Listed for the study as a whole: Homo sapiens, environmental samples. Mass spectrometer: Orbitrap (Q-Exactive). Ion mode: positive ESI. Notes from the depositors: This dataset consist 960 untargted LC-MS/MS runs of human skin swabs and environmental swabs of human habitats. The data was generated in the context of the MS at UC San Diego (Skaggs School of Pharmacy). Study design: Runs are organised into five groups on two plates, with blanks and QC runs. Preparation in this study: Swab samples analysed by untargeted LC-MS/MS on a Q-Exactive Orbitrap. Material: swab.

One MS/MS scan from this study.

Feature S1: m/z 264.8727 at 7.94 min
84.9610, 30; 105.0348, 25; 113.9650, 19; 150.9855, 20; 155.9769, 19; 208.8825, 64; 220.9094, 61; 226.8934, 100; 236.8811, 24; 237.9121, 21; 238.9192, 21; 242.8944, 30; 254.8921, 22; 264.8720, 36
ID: Likely inorganic or metal-containing ion.
